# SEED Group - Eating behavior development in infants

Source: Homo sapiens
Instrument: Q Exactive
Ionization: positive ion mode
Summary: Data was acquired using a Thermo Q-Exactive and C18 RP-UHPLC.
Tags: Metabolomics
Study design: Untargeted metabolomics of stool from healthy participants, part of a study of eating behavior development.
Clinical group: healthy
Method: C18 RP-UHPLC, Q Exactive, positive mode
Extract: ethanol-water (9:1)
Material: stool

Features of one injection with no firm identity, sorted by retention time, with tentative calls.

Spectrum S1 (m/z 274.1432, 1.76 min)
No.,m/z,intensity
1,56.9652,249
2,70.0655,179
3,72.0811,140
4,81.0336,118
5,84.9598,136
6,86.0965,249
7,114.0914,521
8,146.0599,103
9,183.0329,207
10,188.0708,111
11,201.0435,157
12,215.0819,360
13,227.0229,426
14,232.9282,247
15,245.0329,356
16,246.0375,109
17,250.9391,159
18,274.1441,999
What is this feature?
Tentative composition C16H20NO3+. This scan alone may not settle the call.

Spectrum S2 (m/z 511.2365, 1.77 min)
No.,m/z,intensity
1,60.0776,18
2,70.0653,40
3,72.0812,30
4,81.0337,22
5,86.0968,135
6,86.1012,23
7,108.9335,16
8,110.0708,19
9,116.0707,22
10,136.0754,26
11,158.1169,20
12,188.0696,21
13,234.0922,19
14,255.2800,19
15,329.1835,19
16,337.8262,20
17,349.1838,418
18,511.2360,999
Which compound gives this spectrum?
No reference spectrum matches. Formula: undetermined. Mass differences fit C6H10O5 to 349.1838. Fragments with one fitting formula: 116.0707 C5H10NO2+, 86.0968 C5H12N+, 81.0337 C5H5O+, 72.0812 C4H10N+, 70.0653 C4H8N+. Often a marker: 86.0968 (leucine or isoleucine immonium); isomers are possible.

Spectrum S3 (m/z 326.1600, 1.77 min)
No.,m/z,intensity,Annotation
1,70.0654,51,C4H8N+
2,72.0810,28,
3,74.0603,102,C3H8NO+
4,81.0336,26,
5,84.0808,40,C5H10N+
6,86.0964,27,
7,87.0441,27,
8,89.0597,92,
9,101.0598,32,
10,107.0491,183,C7H7O+
11,110.0713,54,C5H8N3+
12,133.0859,59,
13,148.0618,96,C6H6N5+ loss of C11H14O2
14,207.1128,60,C11H15N2O2+ loss of C6H5N3
15,220.1195,999,C10H14N5O+ loss of C7H6O
16,221.1226,48,
17,280.1653,29,
18,326.1615,669,precursor
What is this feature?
Tentative composition C17H20N5O2+.
Chance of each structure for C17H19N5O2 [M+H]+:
- 4-[[[9-(oxan-2-yl)purin-6-yl]amino]methyl]phenol, Oc1ccc(CNc2ncnc3c2ncn3C2CCCCO2)cc1 0.43
- 2-[[[9-(oxan-2-yl)purin-6-yl]amino]methyl]phenol, Oc1ccccc1CNc1ncnc2c1ncn2C1CCCCO1 0.03
- not listed 0.54

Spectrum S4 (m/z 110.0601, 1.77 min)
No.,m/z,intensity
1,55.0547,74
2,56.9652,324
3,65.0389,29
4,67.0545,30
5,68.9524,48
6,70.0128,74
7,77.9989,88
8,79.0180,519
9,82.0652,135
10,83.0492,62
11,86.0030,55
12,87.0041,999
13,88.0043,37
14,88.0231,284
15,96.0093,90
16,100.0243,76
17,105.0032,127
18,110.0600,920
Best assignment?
The ion is C6H8NO+. May be an in-source fragment. Some main peaks are unassigned, so the spectrum may be mixed.

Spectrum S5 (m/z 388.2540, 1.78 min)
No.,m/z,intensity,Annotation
1,70.0655,366,
2,72.0810,320,
3,81.0335,147,C5H5O+
4,84.0809,484,
5,86.0965,479,
6,87.0441,576,C4H7O2+
7,89.0598,999,C4H9O2+
8,103.0390,351,C4H7O3+
9,116.0706,329,
10,129.1021,320,
11,130.0865,126,
12,131.0702,176,C6H11O3+
13,133.0860,760,C6H13O3+
14,158.0967,172,C11H12N+
15,158.1179,113,C8H16NO2+
16,177.1121,197,C8H17O4+
17,231.1131,222,
18,232.0849,179,
Best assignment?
Tentative composition C16H38NO9+.

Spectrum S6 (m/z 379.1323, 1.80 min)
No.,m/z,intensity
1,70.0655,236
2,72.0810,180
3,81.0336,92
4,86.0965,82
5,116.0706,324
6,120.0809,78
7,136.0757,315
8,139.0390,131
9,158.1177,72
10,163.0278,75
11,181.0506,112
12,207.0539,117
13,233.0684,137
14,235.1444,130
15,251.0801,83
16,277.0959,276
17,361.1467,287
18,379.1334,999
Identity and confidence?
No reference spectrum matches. Formula: undetermined. Fragments with one fitting formula: 158.1177 C8H16NO2+, 139.0390 C7H7O3+, 120.0809 C8H10N+, 116.0706 C5H10NO2+, 86.0965 C5H12N+, 81.0336 C5H5O+, 72.0810 C4H10N+, 70.0655 C4H8N+. Often a marker: 120.0809 (phenylalanine immonium), 86.0965 (leucine or isoleucine immonium), 70.0655 (proline immonium); isomers are possible.

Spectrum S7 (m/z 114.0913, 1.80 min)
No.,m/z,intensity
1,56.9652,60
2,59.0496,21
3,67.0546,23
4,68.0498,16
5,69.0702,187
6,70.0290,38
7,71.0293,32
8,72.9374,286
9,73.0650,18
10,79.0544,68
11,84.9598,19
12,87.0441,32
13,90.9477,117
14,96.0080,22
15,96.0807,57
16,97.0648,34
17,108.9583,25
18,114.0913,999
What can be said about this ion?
The ion is C6H12NO+.

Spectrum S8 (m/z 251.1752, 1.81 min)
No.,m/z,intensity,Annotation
1,55.0547,138,C4H7+ loss of C10H16N2O2
2,56.9653,142,
3,70.0654,71,C4H8N+ loss of C10H15NO2
4,72.0811,84,C4H10N+ loss of C10H13NO2
5,83.0492,75,C5H7O+ loss of C9H16N2O
6,84.0808,56,C5H10N+ loss of C9H13NO2
7,84.9597,91,
8,86.0965,125,C5H12N+ loss of C9H11NO2
9,101.0597,207,C5H9O2+ loss of C9H14N2
10,132.0808,160,C9H10N+ loss of C5H13NO2
11,150.0551,74,C8H8NO2+ loss of C6H15N
12,151.1230,320,C9H15N2+ loss of C5H8O2
13,178.0863,57,C10H12NO2+ loss of C4H11N
14,206.1177,326,C12H16NO2+ loss of C2H7N
15,223.0282,51,
16,232.9283,46,
17,233.1292,50,
18,251.1751,999,precursor
What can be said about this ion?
Tentative composition C14H23N2O2+.

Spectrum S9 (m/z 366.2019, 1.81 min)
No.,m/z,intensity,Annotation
1,70.0654,77,C4H8N+
2,72.0810,266,C4H10N+
3,81.0336,59,C5H5O+
4,84.0809,70,C5H10N+
5,86.0965,235,C5H12N+
6,120.0808,840,C8H10N+
7,136.0758,81,C8H10NO+
8,158.1175,52,C8H16NO2+
9,166.0863,71,C9H12NO2+
10,219.1496,326,C13H19N2O+ loss of C5H9NO4
11,233.1652,102,C14H21N2O+ loss of C4H7NO4
12,247.1443,89,C14H19N2O2+ loss of C4H9NO3
13,249.1236,54,C13H17N2O3+ loss of C5H11NO2
14,307.1605,65,
15,320.1601,53,C16H22N3O4+ loss of C2H6O
16,321.1233,61,
17,347.1678,999,
18,348.1709,320,
What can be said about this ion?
Likely formula C18H27N3O5 ([M+H]+, ion C18H28N3O5+).

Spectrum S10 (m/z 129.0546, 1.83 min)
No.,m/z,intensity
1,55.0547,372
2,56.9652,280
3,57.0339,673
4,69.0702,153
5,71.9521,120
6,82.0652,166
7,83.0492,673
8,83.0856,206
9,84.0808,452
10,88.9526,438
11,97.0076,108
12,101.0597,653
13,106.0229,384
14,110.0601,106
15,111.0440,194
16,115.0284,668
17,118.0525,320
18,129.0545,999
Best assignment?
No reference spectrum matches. Formula: undetermined. Mass differences fit H2O to 111.0440, CO to 101.0597, CH2O2 to 83.0492, C2H2O3 to 55.0547. Fragments with one fitting formula: 83.0492 C5H7O+, 69.0702 C5H9+, 57.0339 C3H5O+, 55.0547 C4H7+.

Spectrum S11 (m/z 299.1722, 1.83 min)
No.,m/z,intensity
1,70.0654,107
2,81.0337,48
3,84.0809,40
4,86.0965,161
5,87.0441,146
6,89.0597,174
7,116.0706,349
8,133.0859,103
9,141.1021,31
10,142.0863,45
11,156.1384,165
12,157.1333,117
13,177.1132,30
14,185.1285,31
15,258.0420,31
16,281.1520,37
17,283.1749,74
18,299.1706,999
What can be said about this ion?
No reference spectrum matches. Formula: undetermined. Fragments with one fitting formula: 156.1384 C9H18NO+, 142.0863 C7H12NO2+, 116.0706 C5H10NO2+, 89.0597 C4H9O2+, 87.0441 C4H7O2+, 86.0965 C5H12N+, 84.0809 C5H10N+, 81.0337 C5H5O+, 70.0654 C4H8N+. Often a marker: 89.0597 (polyethylene glycol unit), 86.0965 (leucine or isoleucine immonium), 70.0654 (proline immonium); isomers are possible.

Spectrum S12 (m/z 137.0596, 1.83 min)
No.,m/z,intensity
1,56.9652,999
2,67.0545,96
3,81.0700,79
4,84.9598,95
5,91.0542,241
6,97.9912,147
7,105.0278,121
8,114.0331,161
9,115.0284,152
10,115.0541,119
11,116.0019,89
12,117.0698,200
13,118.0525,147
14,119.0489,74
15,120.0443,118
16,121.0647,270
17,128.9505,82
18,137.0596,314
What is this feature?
Likely formula C8H8O2 ([M+H]+, ion C8H9O2+). Some main peaks are unassigned, so the spectrum may be mixed.

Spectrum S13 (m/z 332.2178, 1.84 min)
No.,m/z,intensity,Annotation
1,70.0654,68,C4H8N+
2,72.0810,202,C4H10N+
3,74.0602,125,C3H8NO+
4,84.0808,222,C5H10N+
5,86.0965,291,C5H12N+
6,87.0441,165,C4H7O2+
7,101.0710,222,C4H9N2O+
8,116.0706,99,C5H10NO2+
9,128.1071,87,C7H14NO+
10,129.1022,275,C6H13N2O+
11,132.1021,69,C6H14NO2+
12,149.0597,91,C9H9O2+ loss of C6H21N3O3
13,158.1178,73,C8H16NO2+ loss of C7H14N2O3
14,173.1285,999,C8H17N2O2+ loss of C7H13NO3
15,187.1440,554,C9H19N2O2+ loss of C6H11NO3
16,188.1473,68,
17,201.1233,234,C9H17N2O3+ loss of C6H13NO2
18,215.1387,95,C10H19N2O3+ loss of C5H11NO2
Best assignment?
Likely formula C15H29N3O5 ([M+H]+, ion C15H30N3O5+).
Chance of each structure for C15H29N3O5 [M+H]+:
- Thr-Val-Leu, CC(C)CC(NC(=O)C(NC(=O)C(N)C(C)O)C(C)C)C(=O)O 0.20
- Thr-Val-Ile, CCC(C)C(NC(=O)C(NC(=O)C(N)C(C)O)C(C)C)C(=O)O 0.14
- not listed 0.66

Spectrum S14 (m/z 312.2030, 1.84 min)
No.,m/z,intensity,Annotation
1,70.0654,432,
2,72.0811,109,
3,81.0337,112,C5H5O+
4,83.0493,143,C5H7O+
5,84.0809,138,
6,86.0967,110,
7,87.0442,151,C4H7O2+
8,89.0597,190,C4H9O2+
9,101.0597,437,C5H9O2+
10,112.0757,246,
11,114.0914,245,
12,136.0757,759,
13,138.0914,105,
14,158.1176,99,C8H16NO2+ loss of C5H14O5
15,166.0860,118,C9H12NO2+ loss of C4H18O5
16,169.1336,237,
17,196.0965,165,C10H14NO3+ loss of C3H16O4
18,266.1859,999,
Annotation?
Tentative composition C13H30NO7+. This scan alone may not settle the call.

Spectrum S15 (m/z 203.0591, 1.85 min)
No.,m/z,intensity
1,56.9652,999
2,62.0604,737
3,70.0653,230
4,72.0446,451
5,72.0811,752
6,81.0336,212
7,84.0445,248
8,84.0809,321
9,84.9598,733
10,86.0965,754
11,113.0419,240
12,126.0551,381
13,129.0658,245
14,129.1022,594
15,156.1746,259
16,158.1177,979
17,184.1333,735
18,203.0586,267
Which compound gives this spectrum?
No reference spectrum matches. Formula: undetermined. Fragments with one fitting formula: 129.0658 C5H9N2O2+, 126.0551 C6H8NO2+, 86.0965 C5H12N+, 84.0809 C5H10N+, 84.0445 C4H6NO+, 81.0336 C5H5O+, 72.0811 C4H10N+, 72.0446 C3H6NO+, 70.0653 C4H8N+, 62.0604 C2H8NO+. Often a marker: 86.0965 (leucine or isoleucine immonium), 84.0809 (lysine or pipecolate immonium), 84.0445 (glutamate or glutamine fragment); isomers are possible.

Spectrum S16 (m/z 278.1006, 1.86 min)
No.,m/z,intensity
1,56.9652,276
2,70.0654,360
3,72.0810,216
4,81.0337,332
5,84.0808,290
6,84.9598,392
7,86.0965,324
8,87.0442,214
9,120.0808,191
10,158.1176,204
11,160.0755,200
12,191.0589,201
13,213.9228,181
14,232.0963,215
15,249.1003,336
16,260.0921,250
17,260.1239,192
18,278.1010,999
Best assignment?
Tentative composition C12H17NNaO5+. This ion alone may not settle the call.

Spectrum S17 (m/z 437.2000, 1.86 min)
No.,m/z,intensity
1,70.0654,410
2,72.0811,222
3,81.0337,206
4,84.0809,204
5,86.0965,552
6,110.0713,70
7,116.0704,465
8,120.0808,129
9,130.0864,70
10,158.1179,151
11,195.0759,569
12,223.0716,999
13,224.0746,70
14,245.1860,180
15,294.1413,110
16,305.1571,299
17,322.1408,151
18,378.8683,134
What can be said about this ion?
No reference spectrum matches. Formula: undetermined. Mass differences fit C5H8O4 to 305.1571. Fragments with one fitting formula: 158.1179 C8H16NO2+, 130.0864 C6H12NO2+, 120.0808 C8H10N+, 116.0704 C5H10NO2+, 86.0965 C5H12N+, 84.0809 C5H10N+, 81.0337 C5H5O+, 72.0811 C4H10N+, 70.0654 C4H8N+. Often a marker: 86.0965 (leucine or isoleucine immonium), 84.0809 (lysine or pipecolate immonium), 70.0654 (proline immonium); isomers are possible.

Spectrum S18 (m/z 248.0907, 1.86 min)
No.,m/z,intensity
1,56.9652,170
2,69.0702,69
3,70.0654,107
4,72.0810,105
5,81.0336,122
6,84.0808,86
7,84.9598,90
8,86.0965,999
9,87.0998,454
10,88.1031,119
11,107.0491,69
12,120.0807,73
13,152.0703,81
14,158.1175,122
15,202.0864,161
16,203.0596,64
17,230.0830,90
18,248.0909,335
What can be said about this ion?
Tentative composition C13H14NO4+.

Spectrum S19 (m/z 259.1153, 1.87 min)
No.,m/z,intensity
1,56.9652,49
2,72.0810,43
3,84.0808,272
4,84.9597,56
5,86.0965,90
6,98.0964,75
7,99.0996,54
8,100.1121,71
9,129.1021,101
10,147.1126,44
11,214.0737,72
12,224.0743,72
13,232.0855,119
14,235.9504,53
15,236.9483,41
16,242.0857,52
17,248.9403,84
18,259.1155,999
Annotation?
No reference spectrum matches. Formula: undetermined. Fragments with one fitting formula: 147.1126 C6H15N2O2+, 100.1121 C6H14N+, 98.0964 C6H12N+, 86.0965 C5H12N+, 84.0808 C5H10N+, 72.0810 C4H10N+. Often a marker: 86.0965 (leucine or isoleucine immonium), 84.0808 (lysine or pipecolate immonium); isomers are possible.

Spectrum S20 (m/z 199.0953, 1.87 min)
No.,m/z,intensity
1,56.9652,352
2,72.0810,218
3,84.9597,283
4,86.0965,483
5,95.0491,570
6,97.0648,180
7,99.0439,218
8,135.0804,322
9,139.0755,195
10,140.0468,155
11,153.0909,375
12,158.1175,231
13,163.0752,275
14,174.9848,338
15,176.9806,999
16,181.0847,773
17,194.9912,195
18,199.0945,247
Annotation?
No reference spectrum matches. Formula: undetermined. Mass differences fit H2O to 181.0847, 2 H2O to 163.0752, CH2O2 to 153.0909, CH2O2 + H2O to 135.0804.

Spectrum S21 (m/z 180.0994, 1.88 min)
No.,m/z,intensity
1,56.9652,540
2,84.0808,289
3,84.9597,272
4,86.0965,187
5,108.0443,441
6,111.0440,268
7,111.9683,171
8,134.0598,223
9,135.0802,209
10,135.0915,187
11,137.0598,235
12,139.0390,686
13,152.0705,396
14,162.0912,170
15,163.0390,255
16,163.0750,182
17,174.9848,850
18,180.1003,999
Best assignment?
Tentative composition C8H15NNaO2+. This ion alone may not settle the call. Some main peaks are unassigned, so the spectrum may be mixed.

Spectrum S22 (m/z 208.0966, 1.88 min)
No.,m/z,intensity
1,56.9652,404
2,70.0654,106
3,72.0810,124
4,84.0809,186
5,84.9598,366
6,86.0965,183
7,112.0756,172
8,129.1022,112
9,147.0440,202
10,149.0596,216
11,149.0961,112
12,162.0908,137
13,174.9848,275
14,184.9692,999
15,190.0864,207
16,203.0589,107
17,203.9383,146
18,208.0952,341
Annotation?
Tentative composition C11H14NO3+.

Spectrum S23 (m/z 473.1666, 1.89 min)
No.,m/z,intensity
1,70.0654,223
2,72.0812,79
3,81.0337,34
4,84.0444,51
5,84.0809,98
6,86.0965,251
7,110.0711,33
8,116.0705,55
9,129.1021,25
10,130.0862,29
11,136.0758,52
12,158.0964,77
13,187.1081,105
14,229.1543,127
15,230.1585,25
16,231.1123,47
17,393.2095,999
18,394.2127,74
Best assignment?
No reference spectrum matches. Formula: undetermined. Mass differences fit SO3 to 393.2095. Fragments with one fitting formula: 158.0964 C11H12N+, 136.0758 C8H10NO+, 116.0705 C5H10NO2+, 86.0965 C5H12N+, 84.0809 C5H10N+, 84.0444 C4H6NO+, 72.0812 C4H10N+, 70.0654 C4H8N+. Often a marker: 86.0965 (leucine or isoleucine immonium), 70.0654 (proline immonium); isomers are possible.

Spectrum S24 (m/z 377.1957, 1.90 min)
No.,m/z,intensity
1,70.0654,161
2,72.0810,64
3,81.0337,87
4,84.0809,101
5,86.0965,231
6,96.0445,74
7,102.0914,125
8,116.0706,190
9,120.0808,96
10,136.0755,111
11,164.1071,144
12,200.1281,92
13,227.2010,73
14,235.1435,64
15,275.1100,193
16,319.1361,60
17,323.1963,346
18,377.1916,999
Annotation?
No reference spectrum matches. Formula: undetermined. Fragments with one fitting formula: 164.1071 C10H14NO+, 120.0808 C8H10N+, 116.0706 C5H10NO2+, 96.0445 C5H6NO+, 86.0965 C5H12N+, 84.0809 C5H10N+, 81.0337 C5H5O+, 72.0810 C4H10N+, 70.0654 C4H8N+. Often a marker: 120.0808 (phenylalanine immonium), 86.0965 (leucine or isoleucine immonium), 84.0809 (lysine or pipecolate immonium); isomers are possible.

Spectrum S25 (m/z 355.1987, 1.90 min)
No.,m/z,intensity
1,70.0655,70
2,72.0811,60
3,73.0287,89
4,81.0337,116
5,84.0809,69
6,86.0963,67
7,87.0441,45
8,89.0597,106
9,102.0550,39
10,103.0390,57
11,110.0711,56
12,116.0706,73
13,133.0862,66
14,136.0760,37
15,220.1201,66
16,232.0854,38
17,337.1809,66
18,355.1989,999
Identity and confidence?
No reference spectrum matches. Formula: undetermined. Fragments with one fitting formula: 136.0760 C8H10NO+, 133.0862 C6H13O3+, 116.0706 C5H10NO2+, 110.0711 C5H8N3+, 103.0390 C4H7O3+, 102.0550 C4H8NO2+, 89.0597 C4H9O2+, 87.0441 C4H7O2+, 86.0963 C5H12N+, 84.0809 C5H10N+, 81.0337 C5H5O+, 73.0287 C3H5O2+, 72.0811 C4H10N+, 70.0655 C4H8N+. Often a marker: 136.0760 (tyrosine immonium), 133.0862 (polyethylene glycol unit), 110.0711 (histidine immonium); isomers are possible.
